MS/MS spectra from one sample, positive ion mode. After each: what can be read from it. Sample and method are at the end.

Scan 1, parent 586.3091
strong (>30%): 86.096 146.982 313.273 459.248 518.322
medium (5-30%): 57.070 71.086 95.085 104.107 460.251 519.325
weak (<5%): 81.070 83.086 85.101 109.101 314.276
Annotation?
Fragments with one fitting formula: 104.107 C5H14NO+, 95.085 C7H11+, 86.096 C5H12N+, 71.086 C5H11+, 57.070 C4H9+. Possible markers: 86.096 (leucine or isoleucine immonium). RT = 6.2 min

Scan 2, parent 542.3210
strong (>30%): 104.107 [C5H14NO+] 483.248 [C23H41NaO7P+ loss of C3H9N]
medium (5-30%): 86.096 [C5H12N+] 146.982 [C2H5NaO4P+] 542.322 [C26H50NNaO7P+ precursor]
weak (<5%): 337.272 484.252
Best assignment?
Likely formula C26H50NO7P ([M+Na]+, ion C26H50NNaO7P+). Class: Glycerophospholipids. (p = 0.97). RT = 6.2 min

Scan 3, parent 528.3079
strong (>30%): 62.060 [C2H8NO+] 104.107 [C5H14NO+] 387.289 [C25H39O3+] 469.268
medium (5-30%): 67.055 [C5H7+] 79.054 [C6H7+] 81.070 [C6H9+] 86.096 [C5H12N+] 91.054 [C7H7+] 93.070 [C7H9+] 95.085 [C7H11+] 98.984 [H4O4P+] 105.070 [C8H9+] 107.085 [C8H11+] 109.101 [C8H13+] 117.070 [C9H9+] 119.086 [C9H11+] 121.101 [C9H13+] 131.086 [C10H11+] 133.101 [C10H13+] 134.117 [C6H16NO2+] 145.101 [C11H13+] 146.982 159.117 [C12H15+] 198.053 [C5H13NO5P+] 214.083 [C6H17NO5P+] 216.063 [C5H15NO6P+] 356.295 [C24H38NO+] 388.293 447.346 470.271 490.389
weak (<5%): 55.055 69.070 135.117 147.116
Best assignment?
Tentatively the lipid LPE 22:5 (C27H46NO7P, [M+H]+). (p = 0.62). RT = 6.2 min

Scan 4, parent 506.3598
strong (>30%): 104.107 [C5H14NO+]
medium (5-30%): 86.097 [C5H12N+] 125.000 [C2H6O4P+] 184.073 [C5H15NO4P+] 506.360 [C26H53NO6P+ precursor]
weak (<5%): 60.081 [C3H10N+]
What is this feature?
Probably LPC O-18:2, C26H52NO6P, as [M+H]+. (p = 0.78). RT = 6.2 min

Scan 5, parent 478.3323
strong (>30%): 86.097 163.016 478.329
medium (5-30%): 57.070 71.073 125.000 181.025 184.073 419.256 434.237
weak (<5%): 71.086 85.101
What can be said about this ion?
Fragments with one fitting formula: 86.097 C5H12N+, 85.101 C6H13+, 71.086 C5H11+, 57.070 C4H9+. RT = 6.3 min

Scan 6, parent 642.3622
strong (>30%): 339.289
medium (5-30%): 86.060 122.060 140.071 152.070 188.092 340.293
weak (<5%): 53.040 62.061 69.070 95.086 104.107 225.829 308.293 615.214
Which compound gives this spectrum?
Ranked ion formulas (unconfirmed): C36H52NO9+ (77% of fragment height). Fragments with one fitting formula: 152.070 C8H10NO2+, 140.071 C7H10NO2+, 122.060 C7H8NO+, 86.060 C4H8NO+. RT = 6.2 min

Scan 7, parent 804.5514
strong (>30%): 86.096 [C5H12N+] 104.107 [C5H14NO+] 146.982 [C2H5NaO4P+] 184.073
medium (5-30%): 71.073 125.000 313.273 [C19H37O3+] 459.249 518.320 [C24H50NNaO7P+] 621.487
weak (<5%): 57.070 [C4H9+] 60.081 71.086 81.070 [C6H9+] 85.101 [C6H13+] 91.054 95.086 [C7H11+] 109.101 622.489 745.478 804.546 [C44H80NNaO8P+ precursor]
Annotation?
Tentative composition C44H80NNaO8P+. Class: Glycerophospholipids. (p = 0.88). RT = 6.1 min

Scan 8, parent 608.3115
strong (>30%): 86.097 [C5H12N+] 104.107 [C5H14NO+] 184.073
medium (5-30%): 125.000 182.910 244.001 292.964
Identity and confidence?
Probably LPC 22:5, C30H52NO7P, as [M+K]+. Another ion of the same compound would help confirm this. (p = 0.87). RT = 6.2 min

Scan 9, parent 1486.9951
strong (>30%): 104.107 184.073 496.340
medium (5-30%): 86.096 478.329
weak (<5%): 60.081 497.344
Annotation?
Fragments with one fitting formula: 104.107 C5H14NO+, 86.096 C5H12N+. Possible markers: 104.107 (choline). RT = 6.3 min

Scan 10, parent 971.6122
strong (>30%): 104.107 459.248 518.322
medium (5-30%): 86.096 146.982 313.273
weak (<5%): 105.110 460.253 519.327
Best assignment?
Fragments with one fitting formula: 104.107 C5H14NO+, 86.096 C5H12N+. Possible markers: 104.107 (choline). RT = 6.2 min

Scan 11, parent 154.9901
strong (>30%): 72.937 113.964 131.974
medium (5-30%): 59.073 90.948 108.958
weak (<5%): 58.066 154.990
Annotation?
Reads as inorganic or metal-containing ion. (p = 0.80). RT = 6.2 min

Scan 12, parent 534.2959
strong (>30%): 86.096 [C5H12N+] 104.107 [C5H14NO+] 162.956 [C2H5KO4P+] 475.221 [C21H41KO7P+ loss of C3H9N] 475.281 534.291 [C24H50KNO7P+ precursor]
medium (5-30%): 313.273 [C19H37O3+] 476.224 485.301
Annotation?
Tentatively the lipid LPC 16:0 (C24H50NO7P, [M+K]+). (p = 0.64). RT = 6.2 min

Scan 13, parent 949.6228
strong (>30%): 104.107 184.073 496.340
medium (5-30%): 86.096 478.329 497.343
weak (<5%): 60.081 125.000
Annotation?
Fragments with one fitting formula: 104.107 C5H14NO+, 86.096 C5H12N+. Possible markers: 104.107 (choline). RT = 6.2 min

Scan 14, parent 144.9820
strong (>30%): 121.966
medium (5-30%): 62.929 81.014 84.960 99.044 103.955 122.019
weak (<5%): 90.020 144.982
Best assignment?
Reads as inorganic or metal-containing ion. (p = 0.80). RT = 6.2 min

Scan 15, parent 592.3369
strong (>30%): 104.107 [C5H14NO+]
medium (5-30%): 86.096 [C5H12N+] 146.982 [C2H5NaO4P+] 533.263 [C27H43NaO7P+ loss of C3H9N]
weak (<5%): 534.267 592.337 [C30H52NNaO7P+ precursor]
What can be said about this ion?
Tentatively the lipid LPC 22:5 (C30H52NO7P, [M+Na]+). (p = 0.57). RT = 6.2 min
